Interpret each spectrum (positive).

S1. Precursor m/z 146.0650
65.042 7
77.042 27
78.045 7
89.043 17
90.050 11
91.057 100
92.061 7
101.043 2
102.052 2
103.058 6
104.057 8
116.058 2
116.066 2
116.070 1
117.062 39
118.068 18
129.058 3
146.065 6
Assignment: Best ion formula, uncertain: C6H12NOS+. This spectrum alone may not be enough to confirm it. Eluted at 1.0 min.
Annotated peaks: 77.042 C3H9S+ | 91.057 C4H11S+ | 103.058 C5H11S+ | 146.065 C6H12NOS+ precursor

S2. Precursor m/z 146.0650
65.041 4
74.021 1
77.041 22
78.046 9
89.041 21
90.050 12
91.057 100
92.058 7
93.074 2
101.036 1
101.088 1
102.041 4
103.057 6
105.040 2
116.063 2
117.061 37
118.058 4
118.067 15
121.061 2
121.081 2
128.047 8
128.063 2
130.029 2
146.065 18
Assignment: Best ion formula, uncertain: C6H12NOS+. This spectrum alone may not be enough to confirm it. Eluted at 1.0 min.
Annotated peaks: 89.041 C4H9S+ | 91.057 C4H11S+ | 103.057 C5H11S+ | 146.065 C6H12NOS+ precursor

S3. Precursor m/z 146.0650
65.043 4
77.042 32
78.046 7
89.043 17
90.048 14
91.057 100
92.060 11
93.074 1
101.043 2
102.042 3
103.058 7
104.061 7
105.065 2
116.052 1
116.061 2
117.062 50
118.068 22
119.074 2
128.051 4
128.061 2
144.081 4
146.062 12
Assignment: Best ion formula, uncertain: C6H12NOS+. This spectrum alone may not be enough to confirm it. Eluted at 1.0 min.
Annotated peaks: 77.042 C3H9S+ | 91.057 C4H11S+ | 103.058 C5H11S+ | 146.062 C6H12NOS+ precursor

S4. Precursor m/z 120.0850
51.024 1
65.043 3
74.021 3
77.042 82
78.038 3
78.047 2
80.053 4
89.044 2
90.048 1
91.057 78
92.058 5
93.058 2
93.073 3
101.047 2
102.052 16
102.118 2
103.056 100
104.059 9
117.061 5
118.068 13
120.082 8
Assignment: Composition C5H14NS+; not identified further. Eluted at 1.2 min.
Annotated peaks: 77.042 C3H9S+ | 91.057 C4H11S+

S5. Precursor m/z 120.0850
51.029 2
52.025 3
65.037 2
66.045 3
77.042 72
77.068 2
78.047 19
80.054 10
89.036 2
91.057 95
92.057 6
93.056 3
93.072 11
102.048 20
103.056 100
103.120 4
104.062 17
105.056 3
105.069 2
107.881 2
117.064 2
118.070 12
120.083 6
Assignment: Composition C5H14NS+; not identified further. Eluted at 1.4 min.

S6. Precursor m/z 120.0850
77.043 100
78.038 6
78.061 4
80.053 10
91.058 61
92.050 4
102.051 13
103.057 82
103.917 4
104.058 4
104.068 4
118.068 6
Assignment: Composition C5H14NS+; not identified further. Eluted at 1.7 min.
Annotated peaks: 78.038 C2H8NS+ | 91.058 C4H11S+ | 103.057 C5H11S+

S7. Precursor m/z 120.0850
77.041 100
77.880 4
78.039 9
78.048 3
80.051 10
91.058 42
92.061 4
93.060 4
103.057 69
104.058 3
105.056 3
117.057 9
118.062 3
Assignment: Composition C5H14NS+; not identified further. Eluted at 1.7 min.
Annotated peaks: 91.058 C4H11S+ | 103.057 C5H11S+

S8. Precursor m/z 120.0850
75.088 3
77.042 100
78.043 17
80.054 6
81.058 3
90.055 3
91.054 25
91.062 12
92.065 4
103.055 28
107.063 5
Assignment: Composition C5H14NS+; not identified further. This scan alone may not settle the call. Eluted at 1.8 min.
Annotated peaks: 77.042 C3H9S+

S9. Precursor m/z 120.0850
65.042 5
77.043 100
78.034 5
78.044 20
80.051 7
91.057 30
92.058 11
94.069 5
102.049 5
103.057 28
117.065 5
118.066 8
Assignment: Composition C5H14NS+; not identified further. Eluted at 1.9 min.

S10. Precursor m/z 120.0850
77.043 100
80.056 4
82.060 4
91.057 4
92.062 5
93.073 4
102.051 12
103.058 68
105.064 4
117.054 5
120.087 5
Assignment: Best ion formula, uncertain: C5H14NS+. Eluted at 1.9 min.
Annotated peaks: 77.043 C3H9S+ | 91.057 C4H11S+ | 103.058 C5H11S+

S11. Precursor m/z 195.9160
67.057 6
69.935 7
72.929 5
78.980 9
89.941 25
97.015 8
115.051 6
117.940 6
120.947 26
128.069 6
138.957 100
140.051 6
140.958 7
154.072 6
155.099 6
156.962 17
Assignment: Likely inorganic or metal-containing ion. Eluted at 2.1 min.

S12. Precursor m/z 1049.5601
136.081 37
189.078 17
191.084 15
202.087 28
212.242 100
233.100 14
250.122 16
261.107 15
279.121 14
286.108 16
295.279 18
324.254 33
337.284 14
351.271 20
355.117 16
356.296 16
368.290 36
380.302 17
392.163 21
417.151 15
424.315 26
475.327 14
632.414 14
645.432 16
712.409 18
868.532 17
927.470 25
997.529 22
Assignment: Best ion formula, uncertain: C48H77N10O16+. Eluted at 2.1 min.
Annotated peaks: 189.078 C9H9N4O+ | 202.087 C12H12NO2+ | 261.107 C10H17N2O6+ | 324.254 C19H34NO3+ | 356.296 C24H38NO+ | 997.529 C45H75N9O16+•

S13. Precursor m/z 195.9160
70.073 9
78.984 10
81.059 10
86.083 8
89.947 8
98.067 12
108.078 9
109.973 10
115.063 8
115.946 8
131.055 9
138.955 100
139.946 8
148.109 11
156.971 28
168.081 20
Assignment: Likely inorganic or metal-containing ion. This scan alone may not settle the call. Eluted at 2.1 min.

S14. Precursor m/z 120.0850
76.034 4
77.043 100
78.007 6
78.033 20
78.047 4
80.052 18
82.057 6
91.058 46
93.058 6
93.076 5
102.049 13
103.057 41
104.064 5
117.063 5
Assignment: Composition C5H14NS+; not identified further. Eluted at 2.1 min.

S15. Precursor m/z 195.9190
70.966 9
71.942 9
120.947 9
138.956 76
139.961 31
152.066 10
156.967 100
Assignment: Likely inorganic or metal-containing ion. Eluted at 3.6 min.

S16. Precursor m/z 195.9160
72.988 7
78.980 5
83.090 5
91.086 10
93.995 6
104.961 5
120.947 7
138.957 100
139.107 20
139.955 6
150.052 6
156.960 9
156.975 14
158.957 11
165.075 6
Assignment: Likely inorganic or metal-containing ion. Eluted at 4.0 min.

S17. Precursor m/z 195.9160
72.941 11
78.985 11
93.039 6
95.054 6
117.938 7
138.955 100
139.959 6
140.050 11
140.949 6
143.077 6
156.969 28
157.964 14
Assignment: Likely inorganic or metal-containing ion. Eluted at 4.0 min.

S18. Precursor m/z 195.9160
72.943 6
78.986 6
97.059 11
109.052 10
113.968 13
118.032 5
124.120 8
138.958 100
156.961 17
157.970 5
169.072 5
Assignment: Likely inorganic or metal-containing ion. Eluted at 4.2 min.

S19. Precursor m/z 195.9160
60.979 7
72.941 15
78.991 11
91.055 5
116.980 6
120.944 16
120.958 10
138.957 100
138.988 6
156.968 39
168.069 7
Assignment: Likely inorganic or metal-containing ion. Eluted at 4.3 min.
